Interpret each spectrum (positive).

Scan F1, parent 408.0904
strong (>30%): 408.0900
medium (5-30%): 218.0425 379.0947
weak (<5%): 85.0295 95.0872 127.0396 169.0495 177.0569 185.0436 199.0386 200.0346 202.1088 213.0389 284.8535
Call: Ion formula probably C16H19NNaO10+. This scan alone may not settle the call. Estimated probability 0.72. Observed at 142 s.

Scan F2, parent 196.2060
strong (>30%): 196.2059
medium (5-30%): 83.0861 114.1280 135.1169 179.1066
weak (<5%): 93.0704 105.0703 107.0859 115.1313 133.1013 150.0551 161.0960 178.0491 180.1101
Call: Assigned ions: 114.1280 C7H16N+, 107.0859 C8H11+, 83.0861 C6H11+. [M+H]+ of C13H25N; best candidate, uncertain: N,N-Dicyclohexylmethylamine, CN(C1CCCCC1)C1CCCCC1. Observed at 155 s.

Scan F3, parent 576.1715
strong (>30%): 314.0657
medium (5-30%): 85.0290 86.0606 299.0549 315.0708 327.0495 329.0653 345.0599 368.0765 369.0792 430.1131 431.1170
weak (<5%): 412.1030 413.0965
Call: Precursor loses C6H10O4 to 430.1131. Ion formula probably C27H30NO13+. Another ion of the same compound would help confirm this. Estimated probability 0.58. Observed at 138 s.

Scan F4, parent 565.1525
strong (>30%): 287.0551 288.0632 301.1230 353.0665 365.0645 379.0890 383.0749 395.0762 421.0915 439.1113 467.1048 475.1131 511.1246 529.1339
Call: Precursor loses 2 H2O to 529.1339. C26H29O14+; most likely C26H28O14 as [M+H]+. No structure assigned. This scan alone may not settle the call. Estimated probability 0.85. Observed at 147 s.
Candidates for C26H28O14 [M+H]+, with the chance of each: CC1OC(c2c(O)c(C3OCC(O)C(O)C3O)c3oc(-c4ccc(O)c(O)c4)cc(=O)c3c2O)C(O)C(O)C1O: 0.10 | CC1OC(c2c(O)c(C3OCC(O)C(O)C3O)c(O)c3c(=O)cc(-c4ccc(O)c(O)c4)oc23)C(O)C(O)C1O: 0.04 | something else: 0.86

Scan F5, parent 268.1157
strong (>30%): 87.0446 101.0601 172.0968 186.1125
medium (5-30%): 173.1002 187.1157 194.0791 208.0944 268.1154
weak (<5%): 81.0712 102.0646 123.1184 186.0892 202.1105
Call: C11H19NNaO5+; most likely C11H19NO5 as [M+Na]+. No structure assigned. Likely class: Carboxylic acids and derivatives. Another ion of the same compound would help confirm this. Estimated probability 0.85. Observed at 153 s.

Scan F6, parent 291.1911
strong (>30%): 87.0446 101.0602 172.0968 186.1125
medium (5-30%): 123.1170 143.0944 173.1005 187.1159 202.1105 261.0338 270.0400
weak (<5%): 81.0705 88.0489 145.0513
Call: Low-mass fragments fit 123.1170 C9H15+, 101.0602 C5H9O2+, 87.0446 C4H7O2+. Ranked ion formulas (unconfirmed): C13H27N2O5+ (score 0.55, explains 62%). The first would be C13H26N2O5 as [M+H]+. Observed at 152 s.

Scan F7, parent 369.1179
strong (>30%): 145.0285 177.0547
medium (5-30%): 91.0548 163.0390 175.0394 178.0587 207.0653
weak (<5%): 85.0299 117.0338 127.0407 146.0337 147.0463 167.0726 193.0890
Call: Fragments: 207.0653 C11H11O4+, 177.0547 C10H9O3+, 175.0394 C10H7O3+, 163.0390 C9H7O3+, 145.0285 C9H5O2+, 91.0548 C7H7+. [M+H]+ of C17H20O9; best candidate, uncertain: 3-O-Feruloylquinic acid, COc1cc(C=CC(=O)OC2CC(O)(C(=O)O)CC(O)C2O)ccc1O. Estimated probability 0.66. Observed at 136 s.
Candidates for C17H20O9 [M+H]+, with the chance of each: 3-O-Feruloylquinic acid, COc1cc(C=CC(=O)OC2CC(O)(C(=O)O)CC(O)C2O)ccc1O: 0.66 | COc1ccc(C=CC(=O)OC2CC(O)(C(=O)O)CC(O)C2O)cc1O: 0.08 | 4-Feruloylquinic acid, COc1cc(C=CC(=O)OC2C(O)CC(O)(C(=O)O)CC2O)ccc1O: 0.04 | something else: 0.22

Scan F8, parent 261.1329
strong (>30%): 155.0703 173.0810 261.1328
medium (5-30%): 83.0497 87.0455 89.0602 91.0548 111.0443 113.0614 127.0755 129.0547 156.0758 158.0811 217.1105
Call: [M+H]+ of C12H20O6; best candidate, uncertain: 1,4,7,10-tetraoxacyclohexadecane-11,16-dione, O=C1CCCCC(=O)OCCOCCOCCO1. Estimated probability 0.53. Observed at 154 s.
Candidates for C12H20O6 [M+H]+, with the chance of each: 1,4,7,10-tetraoxacyclohexadecane-11,16-dione, O=C1CCCCC(=O)OCCOCCOCCO1: 0.53 | something else: 0.47

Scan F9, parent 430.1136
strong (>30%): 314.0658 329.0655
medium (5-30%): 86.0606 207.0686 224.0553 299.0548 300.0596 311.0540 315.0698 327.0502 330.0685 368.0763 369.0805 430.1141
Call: Peaks explained: 368.0763 C19H14NO7+, 329.0655 C17H13O7+, 314.0658 C16H12NO6+, 299.0548 C16H11O6+, 224.0553 C10H10NO5+, 86.0606 C4H8NO+. C21H20NO9+; most likely C21H19NO9 as [M+H]+. No structure assigned. Estimated probability 0.70. Observed at 134 s.

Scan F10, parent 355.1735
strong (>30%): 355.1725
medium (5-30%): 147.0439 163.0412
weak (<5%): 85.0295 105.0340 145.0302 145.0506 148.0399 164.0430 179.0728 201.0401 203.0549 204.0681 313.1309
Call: C16H28NaO7+; most likely C16H28O7 as [M+Na]+. No structure assigned. Observed at 133 s.

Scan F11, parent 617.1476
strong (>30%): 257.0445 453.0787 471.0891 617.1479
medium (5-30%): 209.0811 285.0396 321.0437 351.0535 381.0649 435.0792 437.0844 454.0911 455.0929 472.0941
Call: Precursor loses C6H12O6 to 437.0844. Fragments: 471.0891 C21H20NaO11+, 453.0787 C21H18NaO10+, 437.0844 C21H18NaO9+, 257.0445 C14H9O5+. [M+Na]+ of C27H30O15; probably 2''-O-rhamnosylisoorietin, CC1OC(OC2C(c3c(O)cc4oc(-c5ccc(O)c(O)c5)cc(=O)c4c3O)OC(CO)C(O)C2O)C(O)C(O)C1O or a near isomer. Estimated probability 0.89. Observed at 140 s.

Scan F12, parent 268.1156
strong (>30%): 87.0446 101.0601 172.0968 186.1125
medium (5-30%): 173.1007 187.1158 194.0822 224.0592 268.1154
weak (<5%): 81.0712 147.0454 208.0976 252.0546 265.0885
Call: C11H19NNaO5+; most likely C11H19NO5 as [M+Na]+. No structure assigned. Likely class: Carboxylic acids and derivatives. Another ion of the same compound would help confirm this. Estimated probability 0.84. Observed at 133 s.

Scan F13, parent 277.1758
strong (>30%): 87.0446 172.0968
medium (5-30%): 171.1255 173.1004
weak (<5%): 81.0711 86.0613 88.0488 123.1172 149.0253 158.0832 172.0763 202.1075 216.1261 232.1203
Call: Peaks explained: 172.0968 C8H14NO3+, 87.0446 C4H7O2+. Ion formula probably C12H25N2O5+. Estimated probability 0.90. Observed at 132 s.

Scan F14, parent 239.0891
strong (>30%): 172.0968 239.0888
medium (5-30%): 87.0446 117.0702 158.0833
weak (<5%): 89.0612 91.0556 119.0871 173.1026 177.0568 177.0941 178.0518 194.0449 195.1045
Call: Composition C10H16NaO5+; not identified further. Another ion of the same compound would help confirm this. Observed at 131 s.

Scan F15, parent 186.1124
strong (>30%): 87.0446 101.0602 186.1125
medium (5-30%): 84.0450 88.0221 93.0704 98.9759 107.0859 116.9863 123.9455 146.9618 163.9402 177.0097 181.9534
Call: Assigned ions: 101.0602 C5H9O2+, 87.0446 C4H7O2+. Ion formula probably C9H16NO3+. Estimated probability 0.78. Observed at 133 s.

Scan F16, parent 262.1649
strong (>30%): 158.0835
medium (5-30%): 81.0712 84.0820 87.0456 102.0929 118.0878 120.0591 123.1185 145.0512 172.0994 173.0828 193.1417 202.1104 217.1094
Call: Ion formula probably C12H24NO5+. The call may need more than this one scan. Some main peaks are unassigned, so the spectrum may be mixed. Observed at 133 s.

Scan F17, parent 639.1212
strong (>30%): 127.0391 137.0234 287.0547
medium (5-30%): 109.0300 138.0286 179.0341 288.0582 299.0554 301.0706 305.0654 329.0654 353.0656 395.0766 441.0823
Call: C27H27O18+; most likely C27H26O18 as [M+H]+. No structure assigned. Estimated probability 0.72. Observed at 141 s.
Candidates for C27H26O18 [M+H]+, with the chance of each: O=C(O)CC(=O)OCC1OC(OC2=C(c3ccc(O)c(O)c3)OC3C=C(O)C=C(O)C3C2=O)C(O)C(OC(=O)CC(=O)O)C1O (in silico): 0.10 | O=C(O)CC(=O)OCC1OC(OC2=C(c3ccc(O)c(O)c3)OC3C=C(O)C=C(O)C3C2=O)C(O)C(O)C1OC(=O)CC(=O)O (in silico): 0.05 | something else: 0.85

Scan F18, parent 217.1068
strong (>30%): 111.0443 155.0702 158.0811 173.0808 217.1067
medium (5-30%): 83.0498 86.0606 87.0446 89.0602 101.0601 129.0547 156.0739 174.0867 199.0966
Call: Precursor loses H2O to 199.0966. Main product ions: 173.0808 C8H13O4+, 155.0702 C8H11O3+, 129.0547 C6H9O3+, 111.0443 C6H7O2+. Tentatively Lactone G (AA-DEG), O=C1CCCCC(=O)OCCOCCO1 or a related isomer (C10H16O5, [M+H]+). Estimated probability 0.62. Observed at 155 s.
Candidates for C10H16O5 [M+H]+, with the chance of each: Lactone G (AA-DEG), O=C1CCCCC(=O)OCCOCCO1: 0.31 | something else: 0.69

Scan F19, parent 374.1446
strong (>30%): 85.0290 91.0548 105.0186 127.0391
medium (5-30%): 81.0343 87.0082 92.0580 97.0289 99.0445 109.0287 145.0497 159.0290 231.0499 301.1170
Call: Assigned ions: 127.0391 C6H7O3+, 91.0548 C7H7+, 85.0290 C4H5O2+. Tentatively O=C(O)CC(=O)OCC1OC(OCc2ccccc2)C(O)C(O)C1O or a related isomer (C16H20O9, [M+NH4]+). Estimated probability 0.55. Observed at 141 s.
Candidates for C16H20O9 [M+NH4]+, with the chance of each: O=C(O)CC(=O)OCC1OC(OCc2ccccc2)C(O)C(O)C1O: 0.55 | something else: 0.45

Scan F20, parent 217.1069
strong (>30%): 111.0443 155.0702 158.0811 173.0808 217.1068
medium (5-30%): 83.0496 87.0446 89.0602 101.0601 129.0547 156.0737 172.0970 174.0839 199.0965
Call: Precursor loses H2O to 199.0965. Tentatively Lactone G (AA-DEG), O=C1CCCCC(=O)OCCOCCO1 or a related isomer (C10H16O5, [M+H]+). Estimated probability 0.61. Observed at 131 s.
Candidates for C10H16O5 [M+H]+, with the chance of each: Lactone G (AA-DEG), O=C1CCCCC(=O)OCCOCCO1: 0.31 | something else: 0.69

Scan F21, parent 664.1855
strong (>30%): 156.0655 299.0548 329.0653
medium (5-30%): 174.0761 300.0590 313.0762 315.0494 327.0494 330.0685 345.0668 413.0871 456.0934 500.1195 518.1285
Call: Precursor loses C6H10O4 to 518.1285. C30H34NO16+; most likely C30H33NO16 as [M+H]+. No structure assigned. Estimated probability 0.87. Observed at 142 s.

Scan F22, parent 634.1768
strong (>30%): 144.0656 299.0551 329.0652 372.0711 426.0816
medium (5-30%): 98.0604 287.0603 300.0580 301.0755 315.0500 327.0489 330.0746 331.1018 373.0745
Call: C29H32NO15+; most likely C29H31NO15 as [M+H]+. No structure assigned. Estimated probability 0.89. Observed at 142 s.

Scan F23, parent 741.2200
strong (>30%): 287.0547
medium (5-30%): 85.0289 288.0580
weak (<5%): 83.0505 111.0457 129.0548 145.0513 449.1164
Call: Tentatively CC1OC(Oc2c(-c3ccc(O)cc3)oc3cc(OC4OC(CO)C(O)C(O)C4OC4OC(C)C(O)C(O)C4O)cc(O)c3c2=O)C(O)C(O)C1O or a related isomer (C33H40O19, [M+H]+). Estimated probability 0.53. Observed at 147 s.
Candidates for C33H40O19 [M+H]+, with the chance of each: Kaempferol-3-Glucoside-2''-Rhamnoside-7-Rhamnoside, CC1OC(Oc2cc(O)c3c(=O)c(OC4OC(CO)C(O)C(O)C4OC4OC(C)C(O)C(O)C4O)c(-c4ccc(O)cc4)oc3c2)C(O)C(O)C1O: 0.16 | CC1OC(Oc2cc(O)c3c(=O)c(OC4OC(C)C(O)C(O)C4OC4OC(CO)C(O)C(O)C4O)c(-c4ccc(O)cc4)oc3c2)C(O)C(O)C1O: 0.10 | CC1OC(Oc2c(-c3ccc(O)cc3)oc3cc(OC4OC(CO)C(O)C(O)C4OC4OC(C)C(O)C(O)C4O)cc(O)c3c2=O)C(O)C(O)C1O: 0.09 | CC1OC(Oc2cc(O)c3c(=O)c(OC4OC(C)C(OC5OC(CO)C(O)C(O)C5O)C(O)C4O)c(-c4ccc(O)cc4)oc3c2)C(O)C(O)C1O: 0.08 | something else: 0.57

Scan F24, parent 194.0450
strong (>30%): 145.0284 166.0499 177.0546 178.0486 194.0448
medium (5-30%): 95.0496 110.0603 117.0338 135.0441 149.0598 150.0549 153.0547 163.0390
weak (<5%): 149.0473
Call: Precursor loses CO to 166.0499, CO2 to 150.0549. Composition C9H8NO4+; not identified further. Observed at 132 s.

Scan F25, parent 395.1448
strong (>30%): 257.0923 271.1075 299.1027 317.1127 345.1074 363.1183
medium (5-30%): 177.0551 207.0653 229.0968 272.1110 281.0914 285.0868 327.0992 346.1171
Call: Assigned ions: 363.1183 C17H19N2O7+, 299.1027 C16H15N2O4+, 271.1075 C15H15N2O3+, 257.0923 C14H13N2O3+. C18H23N2O8+; most likely C18H22N2O8 as [M+H]+. No structure assigned. Estimated probability 0.77. Observed at 139 s.

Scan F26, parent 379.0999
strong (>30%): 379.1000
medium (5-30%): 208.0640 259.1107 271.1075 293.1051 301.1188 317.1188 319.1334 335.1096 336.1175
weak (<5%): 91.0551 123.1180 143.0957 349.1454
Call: Composition C16H20NaO9+; not identified further. This scan alone may not settle the call. Observed at 137 s.

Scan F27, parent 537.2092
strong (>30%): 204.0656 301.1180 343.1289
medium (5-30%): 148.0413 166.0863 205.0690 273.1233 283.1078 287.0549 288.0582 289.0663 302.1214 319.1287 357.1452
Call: Precursor loses C6H12O6 to 357.1452. Main product ions: 357.1452 C19H21N2O5+, 343.1289 C18H19N2O5+, 301.1180 C16H17N2O4+, 287.0549 C15H11O6+, 204.0656 C11H10NO3+, 166.0863 C9H12NO2+. Ion formula probably C25H33N2O11+. Estimated probability 0.70. Observed at 140 s.

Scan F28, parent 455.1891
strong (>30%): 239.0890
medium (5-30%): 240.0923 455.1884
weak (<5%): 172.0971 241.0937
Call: Likely metal adduct ion. Estimated probability 0.53. Observed at 134 s.

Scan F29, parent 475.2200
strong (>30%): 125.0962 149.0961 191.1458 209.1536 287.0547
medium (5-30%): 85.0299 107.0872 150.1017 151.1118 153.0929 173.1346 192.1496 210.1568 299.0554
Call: Ion formula probably C22H35O11+. This scan alone may not settle the call. Estimated probability 0.65. Observed at 144 s.

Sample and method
Organism or sample type: Zea mays
Mass spectrometer: Q-Exactive
Method: Q-Exactive LC-MS/MS
Health: healthy
Study: 3D-Maize I
MassIVE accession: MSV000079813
